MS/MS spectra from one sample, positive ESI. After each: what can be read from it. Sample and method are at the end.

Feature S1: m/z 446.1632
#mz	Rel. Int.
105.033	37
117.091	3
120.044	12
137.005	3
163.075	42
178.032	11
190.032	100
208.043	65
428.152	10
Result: Ranked ion formulas (unconfirmed): C17H29NNaO11+ 0.64; C23H28NO6S+ 0.30. Top candidate: [M+Na]+ of C17H29NO11. Assuming C17H29NNaO11+: peaks explained: 428.152 C17H27NNaO10+, 208.043 C4H11NNaO7+, 190.032 C4H9NNaO6+, 178.032 C3H9NNaO6+, 163.075 C10H11O2+, 120.044 C7H6NO+, 105.033 C7H5O+. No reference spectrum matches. Observed at 318 s.

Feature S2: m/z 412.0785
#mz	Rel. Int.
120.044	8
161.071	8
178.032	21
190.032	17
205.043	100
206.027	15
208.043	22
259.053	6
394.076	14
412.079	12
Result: Ranked ion formulas (unconfirmed): C20H18N3O3S2+ 0.37. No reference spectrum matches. Observed at 319 s.

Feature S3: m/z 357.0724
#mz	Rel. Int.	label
85.011	68	C4H5S+
118.998	37	C4H7S2+
120.044	7	C7H6NO+
137.005	3	C7H5OS+
178.032	4	C9H8NOS+
179.040	2
204.048	10	C11H10NOS+
238.035	49	C11H12NOS2+
357.073	100	C18H17N2O2S2+ (precursor)
Result: Ion C18H17N2O2S2+, likely [M+H]+ of C18H16N2O2S2; structure open. (p = 0.89). Observed at 319 s.
Candidates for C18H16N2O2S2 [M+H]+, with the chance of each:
Oc1ccccc1C1=NC(C2CSC(c3ccccc3O)=N2)CS1 (in silico) (0.13)
something else (0.87)

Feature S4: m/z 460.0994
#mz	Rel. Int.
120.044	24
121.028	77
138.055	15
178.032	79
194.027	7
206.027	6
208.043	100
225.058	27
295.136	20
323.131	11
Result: Ranked ion formulas (unconfirmed): C21H22N3O5S2+ 0.36. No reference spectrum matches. Observed at 321 s.

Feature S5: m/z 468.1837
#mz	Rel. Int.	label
137.006	23	C7H5OS+
143.085	7	C11H11+
159.080	13	C11H11O+
178.032	14	C9H8NOS+
190.032	11	C10H8NOS+
208.043	100	C10H10NO2S+
225.128	7	C16H17O+
243.138	9	C16H19O2+
261.148	23	C16H21O3+
450.173	4	C26H28NO4S+ (H2O lost)
Result: Best ion formula, uncertain: C26H30NO5S+. (p = 0.72). Observed at 321 s.

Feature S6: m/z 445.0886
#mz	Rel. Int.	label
120.044	10	C7H6NO+
137.005	26	C7H5OS+
178.032	18	C9H8NOS+
190.032	100	C10H8NOS+
206.027	31	C10H8NO2S+
208.043	66	C10H10NO2S+
209.046	12
222.058	48	C11H12NO2S+
224.038	19	C10H10NO3S+
238.053	18	C11H12NO3S+
Result: Best ion formula, uncertain: C21H21N2O5S2+. This scan alone may not settle the call. (p = 0.52). Observed at 322 s.

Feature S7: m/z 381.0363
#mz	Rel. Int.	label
114.967	9	C4H3S2+
234.004	100	C11H8NOS2+
261.999	25	C12H8NO2S2+
381.036	69	C19H13N2O3S2+ (precursor)
Result: Best ion formula, uncertain: C19H13N2O3S2+. (p = 0.67). Observed at 322 s.

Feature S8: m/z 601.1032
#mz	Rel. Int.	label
137.005	14	C7H5OS+
190.032	100	C10H8NOS+
191.040	41	C10H9NOS+•
205.043	42	C10H9N2OS+
208.043	22	C10H10NO2S+
217.043	13
367.057	8
379.057	8
394.068	48
601.102	11	C30H25N4O4S3+ (precursor)
Result: Best ion formula, uncertain: C30H25N4O4S3+. (p = 0.71). Observed at 323 s.

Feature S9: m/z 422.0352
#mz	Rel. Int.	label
137.005	2	C7H5OS+
178.032	2	C9H8NOS+
190.032	2	C10H8NOS+
208.043	4
256.993	6	C13H6ClN2S+
376.031	11	C20H11ClN3OS+ (CH2O2 lost)
381.037	2
404.025	23	C21H11ClN3O2S+ (H2O lost)
404.168	2
422.036	100	C21H13ClN3O3S+ (precursor)
Result: Best ion formula, uncertain: C21H13ClN3O3S+. (p = 0.56). Observed at 324 s.

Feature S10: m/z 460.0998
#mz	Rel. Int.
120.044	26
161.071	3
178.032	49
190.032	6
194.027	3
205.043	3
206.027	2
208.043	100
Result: Ranked ion formulas (unconfirmed): C21H22N3O5S2+ 0.46. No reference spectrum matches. Observed at 327 s.

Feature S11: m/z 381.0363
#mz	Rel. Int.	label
114.967	8	C4H3S2+
234.004	100	C11H8NOS2+
261.999	25	C12H8NO2S2+
381.036	83	C19H13N2O3S2+ (precursor)
Result: Best ion formula, uncertain: C19H13N2O3S2+. (p = 0.67). Observed at 327 s.

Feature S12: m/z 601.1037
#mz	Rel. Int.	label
190.032	100	C10H8NOS+
191.040	42	C10H9NOS+•
205.043	49	C10H9N2OS+
206.027	8	C10H8NO2S+
208.043	9	C10H10NO2S+
243.059	11
379.057	47
394.068	16
396.084	18
601.103	9	C30H25N4O4S3+ (precursor)
Result: Best ion formula, uncertain: C30H25N4O4S3+. (p = 0.71). Observed at 328 s.

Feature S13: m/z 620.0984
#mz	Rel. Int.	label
120.044	4
137.006	23	C7H5OS+
178.032	4
190.032	4	C10H8NOS+
206.027	18	C10H8NO2S+
208.043	100	C10H10NO2S+
366.049	3
367.057	15
395.051	13
413.062	25
Result: Best ion formula, uncertain: C30H26N3O6S3+. (p = 0.55). Observed at 328 s.

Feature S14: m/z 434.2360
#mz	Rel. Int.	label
95.085	66	C7H11+
97.065	20	C6H9O+
107.086	20	C8H11+
109.101	36	C8H13+
125.096	19	C8H13O+
135.117	31	C10H15+
153.127	39	C10H17O+
208.043	100	C10H10NO2S+
209.190	12	C14H25O+
226.053	18	C10H12NO3S+
Result: Ion C24H36NO4S+, likely [M+H]+ of C24H35NO4S; structure open. (p = 0.85). Observed at 333 s.

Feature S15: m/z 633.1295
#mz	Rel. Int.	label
190.032	100	C10H8NOS+
191.040	94	C10H9NOS+•
205.043	82	C10H9N2OS+
208.043	25	C10H10NO2S+
217.043	62
243.059	29
259.012	21
394.068	56
395.081	25
601.103	74	C30H25N4O4S3+ (CH4O lost)
Result: Best ion formula, uncertain: C31H29N4O5S3+. (p = 0.67). Observed at 336 s.

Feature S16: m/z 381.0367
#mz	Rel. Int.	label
114.967	9	C4H3S2+
120.044	3
190.032	2
234.004	100	C11H8NOS2+
261.999	23	C12H8NO2S2+
353.042	2
381.036	78	C19H13N2O3S2+ (precursor)
Result: Best ion formula, uncertain: C19H13N2O3S2+. (p = 0.67). Observed at 340 s.

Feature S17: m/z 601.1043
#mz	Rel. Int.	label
178.032	22	C9H8NOS+
190.032	100	C10H8NOS+
191.040	65	C10H9NOS+•
205.043	64	C10H9N2OS+
208.043	15	C10H10NO2S+
217.043	34
243.059	22
379.057	28
394.068	23
601.104	23	C30H25N4O4S3+ (precursor)
Result: Best ion formula, uncertain: C30H25N4O4S3+. (p = 0.71). Observed at 341 s.

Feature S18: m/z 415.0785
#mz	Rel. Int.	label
120.044	9	C7H6NO+
137.006	23	C7H5OS+
178.032	10	C9H8NOS+
190.032	10	C10H8NOS+
208.043	100	C10H10NO2S+
209.046	3
236.021	4
383.052	5	C19H15N2O3S2+ (CH4O lost)
415.078	14	C20H19N2O4S2+ (precursor)
Result: Best ion formula, uncertain: C20H19N2O4S2+. (p = 0.77). Observed at 342 s.

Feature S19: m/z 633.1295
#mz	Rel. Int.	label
178.032	26	C9H8NOS+
190.032	91	C10H8NOS+
191.040	100	C10H9NOS+•
205.043	85	C10H9N2OS+
217.043	63
243.058	32
259.012	23
394.068	47
395.082	23
601.103	80	C30H25N4O4S3+ (CH4O lost)
Result: Best ion formula, uncertain: C31H29N4O5S3+. (p = 0.67). Observed at 344 s.

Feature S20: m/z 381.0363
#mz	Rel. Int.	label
114.967	8	C4H3S2+
120.044	2
234.004	100	C11H8NOS2+
261.999	24	C12H8NO2S2+
381.036	70	C19H13N2O3S2+ (precursor)
Result: Best ion formula, uncertain: C19H13N2O3S2+. (p = 0.67). Observed at 345 s.

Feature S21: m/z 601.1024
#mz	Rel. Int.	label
178.032	20	C9H8NOS+
190.032	100	C10H8NOS+
191.040	42	C10H9NOS+•
205.043	40	C10H9N2OS+
208.043	17	C10H10NO2S+
217.042	27
243.059	8
379.057	21
394.067	32
601.100	16	C30H25N4O4S3+ (precursor)
Result: Best ion formula, uncertain: C30H25N4O4S3+. (p = 0.71). Observed at 346 s.

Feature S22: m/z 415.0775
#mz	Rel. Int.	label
120.044	9	C7H6NO+
137.006	26	C7H5OS+
176.016	6	C9H6NOS+
178.032	10	C9H8NOS+
190.032	10	C10H8NOS+
208.043	98	C10H10NO2S+
222.022	100	C10H8NO3S+
338.341	11
383.050	6	C19H15N2O3S2+ (CH4O lost)
415.078	13	C20H19N2O4S2+ (precursor)
Result: Best ion formula, uncertain: C20H19N2O4S2+. This scan alone may not settle the call. (p = 0.74). Observed at 348 s.

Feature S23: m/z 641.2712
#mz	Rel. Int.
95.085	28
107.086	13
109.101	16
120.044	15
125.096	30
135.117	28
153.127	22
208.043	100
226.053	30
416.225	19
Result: Small ions: 135.117 C10H15+, 125.096 C8H13O+, 109.101 C8H13+, 107.086 C8H11+, 95.085 C7H11+. No formula scored well. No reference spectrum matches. Observed at 349 s.

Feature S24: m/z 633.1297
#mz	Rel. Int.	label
190.032	100	C10H8NOS+
191.040	53	C10H9NOS+•
205.043	46	C10H9N2OS+
208.042	27	C10H10NO2S+
217.043	39
243.059	13
259.011	12	C11H7N4S2+
379.057	15
394.068	55
601.102	32	C30H25N4O4S3+ (CH4O lost)
Result: Best ion formula, uncertain: C31H29N4O5S3+. (p = 0.67). Observed at 351 s.

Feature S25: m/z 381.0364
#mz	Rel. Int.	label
114.967	8	C4H3S2+
120.045	2
234.004	100	C11H8NOS2+
261.999	25	C12H8NO2S2+
381.036	88	C19H13N2O3S2+ (precursor)
Result: Best ion formula, uncertain: C19H13N2O3S2+. (p = 0.67). Observed at 351 s.

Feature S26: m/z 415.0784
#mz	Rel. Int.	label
120.044	8	C7H6NO+
137.006	24	C7H5OS+
178.032	9	C9H8NOS+
190.032	8	C10H8NOS+
206.027	2
208.043	100	C10H10NO2S+
236.020	3
383.052	4	C19H15N2O3S2+ (CH4O lost)
415.078	16	C20H19N2O4S2+ (precursor)
Result: Best ion formula, uncertain: C20H19N2O4S2+. (p = 0.77). Observed at 353 s.

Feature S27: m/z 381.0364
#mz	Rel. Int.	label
114.967	9	C4H3S2+
234.004	100	C11H8NOS2+
261.999	22	C12H8NO2S2+
381.036	79	C19H13N2O3S2+ (precursor)
Result: Best ion formula, uncertain: C19H13N2O3S2+. (p = 0.67). Observed at 356 s.

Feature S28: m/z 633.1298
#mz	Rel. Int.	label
137.005	14	C7H5OS+
190.032	100	C10H8NOS+
191.040	45	C10H9NOS+•
205.043	43	C10H9N2OS+
208.043	27	C10H10NO2S+
217.043	37
243.060	13
394.068	57
395.073	13
601.103	30	C30H25N4O4S3+ (CH4O lost)
Result: Best ion formula, uncertain: C31H29N4O5S3+. (p = 0.67). Observed at 356 s.

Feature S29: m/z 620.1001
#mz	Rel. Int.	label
137.005	22	C7H5OS+
190.032	11	C10H8NOS+
206.028	16	C10H8NO2S+
208.043	100	C10H10NO2S+
234.005	5	C11H8NOS2+
367.057	14
381.038	29
382.043	25	C16H16NO6S2+
413.061	16
620.098	10	C30H26N3O6S3+ (precursor)
Result: Best ion formula, uncertain: C30H26N3O6S3+. (p = 0.55). Observed at 359 s.

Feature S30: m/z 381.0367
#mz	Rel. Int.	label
114.967	9	C4H3S2+
120.044	2
234.004	100	C11H8NOS2+
261.999	25	C12H8NO2S2+
381.036	95	C19H13N2O3S2+ (precursor)
Result: Best ion formula, uncertain: C19H13N2O3S2+. (p = 0.67). Observed at 361 s.

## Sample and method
Species: Pseudomonas
MS platform: Q Exactive
Fraction: 3
Dataset: Fractions Pseudomonas
Accession: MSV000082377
